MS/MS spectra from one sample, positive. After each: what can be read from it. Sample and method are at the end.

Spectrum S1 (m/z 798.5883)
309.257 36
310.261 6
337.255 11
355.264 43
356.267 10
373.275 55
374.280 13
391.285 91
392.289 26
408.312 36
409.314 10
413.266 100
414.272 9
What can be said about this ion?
The ion is C48H80NO8+. Another ion of the same compound would help confirm this. Confidence 0.91. Elutes at 5.0 min.
Annotated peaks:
  408.312 = C24H42NO4+
  391.285 = C24H39O4+
  373.275 = C24H37O3+
  355.264 = C24H35O2+
  309.257 = C23H33+

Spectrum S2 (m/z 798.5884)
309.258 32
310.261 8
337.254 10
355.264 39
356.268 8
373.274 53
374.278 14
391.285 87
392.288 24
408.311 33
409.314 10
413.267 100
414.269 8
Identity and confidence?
The ion is C48H80NO8+. Another ion of the same compound would help confirm this. Confidence 0.93. Elutes at 5.0 min.
Annotated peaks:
  408.311 = C24H42NO4+
  391.285 = C24H39O4+
  373.274 = C24H37O3+
  355.264 = C24H35O2+
  337.254 = C24H33O+
  309.258 = C23H33+

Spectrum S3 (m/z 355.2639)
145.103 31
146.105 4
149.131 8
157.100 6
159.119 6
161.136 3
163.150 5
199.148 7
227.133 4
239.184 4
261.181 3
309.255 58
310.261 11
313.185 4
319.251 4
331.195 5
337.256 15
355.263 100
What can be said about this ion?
The ion is C24H35O2+. A better scan would help confirm this. Elutes at 5.1 min.

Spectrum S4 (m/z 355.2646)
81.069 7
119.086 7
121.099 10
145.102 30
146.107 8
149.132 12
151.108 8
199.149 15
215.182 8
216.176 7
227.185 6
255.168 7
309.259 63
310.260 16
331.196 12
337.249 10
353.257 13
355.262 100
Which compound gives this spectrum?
The ion is C24H35O2+. A better scan would help confirm this. Elutes at 5.1 min.

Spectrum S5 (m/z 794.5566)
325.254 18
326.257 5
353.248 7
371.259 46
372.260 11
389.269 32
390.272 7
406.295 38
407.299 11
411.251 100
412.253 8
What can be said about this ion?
The ion is C48H76NO8+. Another ion of the same compound would help confirm this. Elutes at 5.1 min.

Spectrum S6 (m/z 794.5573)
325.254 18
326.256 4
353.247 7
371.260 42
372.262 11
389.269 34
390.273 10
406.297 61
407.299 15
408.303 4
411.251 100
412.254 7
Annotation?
The ion is C48H76NO8+. Another ion of the same compound would help confirm this. Confidence 0.93. Elutes at 5.1 min.
Annotated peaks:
  406.297 = C24H40NO4+
  389.269 = C24H37O4+
  371.260 = C27H33N+•
  353.247 = C24H33O2+
  325.254 = C23H33O+

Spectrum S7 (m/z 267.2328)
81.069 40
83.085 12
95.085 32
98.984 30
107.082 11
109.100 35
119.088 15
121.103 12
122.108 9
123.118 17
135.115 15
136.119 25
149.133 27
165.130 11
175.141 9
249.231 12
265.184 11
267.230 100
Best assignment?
Fragments with one fitting formula: 95.085 C7H11+, 83.085 C6H11+. Elutes at 5.2 min.

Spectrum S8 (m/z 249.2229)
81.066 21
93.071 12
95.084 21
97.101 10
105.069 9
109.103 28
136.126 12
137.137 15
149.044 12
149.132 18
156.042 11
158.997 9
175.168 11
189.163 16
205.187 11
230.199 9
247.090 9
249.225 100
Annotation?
Fragments with one fitting formula: 149.132 C11H17+, 97.101 C7H13+. Elutes at 5.2 min.

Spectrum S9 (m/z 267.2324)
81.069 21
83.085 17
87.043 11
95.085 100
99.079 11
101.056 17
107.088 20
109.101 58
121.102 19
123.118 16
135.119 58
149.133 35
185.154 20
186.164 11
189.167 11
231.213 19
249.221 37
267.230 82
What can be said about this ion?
Ion formula probably C17H31O2+. A better scan would help confirm this. Confidence 0.81. Elutes at 5.2 min.
Annotated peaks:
  267.230 = C17H31O2+ precursor
  249.221 = C17H29O+
  185.154 = C11H21O2+
  149.133 = C11H17+
  121.102 = C9H13+
  109.101 = C8H13+
  95.085 = C7H11+
  81.069 = C6H9+

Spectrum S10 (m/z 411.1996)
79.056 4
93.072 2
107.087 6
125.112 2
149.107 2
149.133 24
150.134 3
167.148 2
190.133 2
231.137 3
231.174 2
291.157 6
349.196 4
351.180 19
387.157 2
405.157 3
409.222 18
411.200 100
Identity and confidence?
Ion formula probably C19H32NaO8+. A better scan would help confirm this. Confidence 0.82. Elutes at 5.2 min.
Annotated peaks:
  411.200 = C19H32NaO8+ precursor
  351.180 = C19H27O6+
  291.157 = C15H24NaO4+
  231.174 = C16H23O+
  149.133 = C11H17+

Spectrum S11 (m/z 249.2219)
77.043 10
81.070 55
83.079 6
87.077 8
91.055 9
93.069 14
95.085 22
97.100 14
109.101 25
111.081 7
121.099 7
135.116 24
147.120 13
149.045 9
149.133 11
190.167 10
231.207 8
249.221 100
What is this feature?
C17H29O+; most likely C17H28O as [M+H]+. No structure assigned. A better scan would help confirm this. Confidence 0.72. Elutes at 5.2 min.
Annotated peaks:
  249.221 = C17H29O+ precursor
  149.133 = C11H17+
  135.116 = C10H15+
  111.081 = C7H11O+
  109.101 = C8H13+
  97.100 = C7H13+
  95.085 = C7H11+
  91.055 = C7H7+
  81.070 = C6H9+
Ranked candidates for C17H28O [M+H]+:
  CC1CCCC(C2CC3CCC2(C)C3(C)C)C1=O: 0.04
  heptadeca-4,6,9,16-tetraen-3-ol, C=CCCCCCC=CCC=CC=CC(O)CC: 0.04
  other: 0.92

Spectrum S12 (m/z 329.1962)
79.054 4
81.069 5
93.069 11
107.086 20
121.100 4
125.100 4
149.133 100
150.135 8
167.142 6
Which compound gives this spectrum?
C17H29O6+; most likely C17H28O6 as [M+H]+. No structure assigned. A better scan would help confirm this. Confidence 0.73. Elutes at 5.2 min.
Annotated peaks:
  149.133 = C11H17+
  107.086 = C8H11+
  93.069 = C7H9+
  79.054 = C6H7+

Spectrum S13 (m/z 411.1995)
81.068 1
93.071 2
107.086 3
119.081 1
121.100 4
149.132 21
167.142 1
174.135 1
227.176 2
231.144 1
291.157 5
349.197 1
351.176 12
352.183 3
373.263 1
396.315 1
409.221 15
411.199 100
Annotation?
The ion is C19H32NaO8+. A better scan would help confirm this. Elutes at 5.2 min.

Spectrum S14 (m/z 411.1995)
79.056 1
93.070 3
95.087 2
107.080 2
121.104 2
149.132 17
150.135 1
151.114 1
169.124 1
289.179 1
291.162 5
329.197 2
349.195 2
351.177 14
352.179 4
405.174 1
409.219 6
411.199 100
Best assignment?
Ion formula probably C19H32NaO8+. A better scan would help confirm this. Confidence 0.87. Elutes at 5.2 min.
Annotated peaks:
  411.199 = C19H32NaO8+ precursor
  351.177 = C17H28NaO6+
  329.197 = C17H29O6+
  289.179 = C18H25O3+
  149.132 = C11H17+
  93.070 = C7H9+

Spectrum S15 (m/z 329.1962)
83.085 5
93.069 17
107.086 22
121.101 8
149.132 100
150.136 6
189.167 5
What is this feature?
C17H29O6+; most likely C17H28O6 as [M+H]+. No structure assigned. A better scan would help confirm this. Confidence 0.73. Elutes at 5.2 min.
Annotated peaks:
  149.132 = C11H17+
  121.101 = C9H13+
  107.086 = C8H11+
  83.085 = C6H11+

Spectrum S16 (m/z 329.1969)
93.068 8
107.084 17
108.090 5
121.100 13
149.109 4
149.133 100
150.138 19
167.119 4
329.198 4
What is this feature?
C17H29O6+; most likely C17H28O6 as [M+H]+. No structure assigned. A better scan would help confirm this. Confidence 0.88. Elutes at 5.2 min.
Annotated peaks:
  329.198 = C17H29O6+ precursor
  149.133 = C11H17+
  121.100 = C9H13+

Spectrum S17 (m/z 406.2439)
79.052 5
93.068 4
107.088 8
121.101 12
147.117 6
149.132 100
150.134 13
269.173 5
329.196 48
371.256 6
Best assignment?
Ion formula probably C19H36NO8+. A better scan would help confirm this. Confidence 0.89. Elutes at 5.2 min.
Annotated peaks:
  329.196 = C17H29O6+
  149.132 = C11H17+
  147.117 = C11H15+
  121.101 = C9H13+

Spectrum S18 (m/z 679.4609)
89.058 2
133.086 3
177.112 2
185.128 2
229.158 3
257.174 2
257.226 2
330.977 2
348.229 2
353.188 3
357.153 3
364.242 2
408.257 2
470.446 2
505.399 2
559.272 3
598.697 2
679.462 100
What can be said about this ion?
Ion formula probably C33H68NaO12+. Another ion of the same compound would help confirm this. Elutes at 5.2 min.

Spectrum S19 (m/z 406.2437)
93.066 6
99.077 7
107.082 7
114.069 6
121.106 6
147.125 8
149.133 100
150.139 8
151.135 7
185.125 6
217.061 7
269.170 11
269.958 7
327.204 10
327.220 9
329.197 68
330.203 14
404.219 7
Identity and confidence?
Ion formula probably C19H36NO8+. Confidence 0.73. Elutes at 5.2 min.
Annotated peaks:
  327.204 = C17H29NO5+•
  149.133 = C11H17+

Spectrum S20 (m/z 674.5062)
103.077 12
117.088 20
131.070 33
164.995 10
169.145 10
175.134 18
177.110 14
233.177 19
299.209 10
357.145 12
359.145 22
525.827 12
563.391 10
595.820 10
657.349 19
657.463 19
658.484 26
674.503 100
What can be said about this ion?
The ion is C33H72NO12+. A better scan would help confirm this. Elutes at 5.3 min.

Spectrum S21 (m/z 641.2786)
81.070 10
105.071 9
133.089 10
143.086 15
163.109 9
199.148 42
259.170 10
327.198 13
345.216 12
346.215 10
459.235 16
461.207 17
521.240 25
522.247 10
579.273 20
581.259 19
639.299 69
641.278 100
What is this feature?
Fragments with one fitting formula: 143.086 C11H11+, 81.070 C6H9+. Elutes at 5.3 min.

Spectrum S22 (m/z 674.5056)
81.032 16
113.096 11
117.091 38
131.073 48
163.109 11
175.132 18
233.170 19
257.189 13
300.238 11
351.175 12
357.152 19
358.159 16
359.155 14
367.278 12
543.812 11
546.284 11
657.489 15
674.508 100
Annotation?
The ion is C33H72NO12+. A better scan would help confirm this. Elutes at 5.3 min.

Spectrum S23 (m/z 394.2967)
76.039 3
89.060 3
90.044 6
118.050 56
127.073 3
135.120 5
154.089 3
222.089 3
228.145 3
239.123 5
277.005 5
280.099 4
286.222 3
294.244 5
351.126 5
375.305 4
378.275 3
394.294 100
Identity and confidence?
Ion formula probably C23H40NO4+. A better scan would help confirm this. Confidence 0.82. Elutes at 5.3 min.
Annotated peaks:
  394.294 = C23H40NO4+ precursor
  118.050 = C4H8NO3+
  76.039 = C2H6NO2+

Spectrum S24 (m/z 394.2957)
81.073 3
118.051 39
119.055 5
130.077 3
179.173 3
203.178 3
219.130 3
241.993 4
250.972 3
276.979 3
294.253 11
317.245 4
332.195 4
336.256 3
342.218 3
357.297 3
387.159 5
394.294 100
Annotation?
Ion formula probably C23H40NO4+. A better scan would help confirm this. Elutes at 5.3 min.

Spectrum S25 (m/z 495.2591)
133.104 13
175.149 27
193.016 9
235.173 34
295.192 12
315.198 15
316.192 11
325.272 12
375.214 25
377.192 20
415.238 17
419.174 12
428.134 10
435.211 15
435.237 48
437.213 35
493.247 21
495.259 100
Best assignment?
Ion formula probably C24H40NaO9+. A better scan would help confirm this. Elutes at 5.3 min.

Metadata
Organism: Homo sapiens
Acquired on: maXis
Study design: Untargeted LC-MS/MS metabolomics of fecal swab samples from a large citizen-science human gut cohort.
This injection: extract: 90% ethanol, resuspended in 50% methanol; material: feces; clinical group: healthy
Dataset: AmericanGut3K dataset
Repository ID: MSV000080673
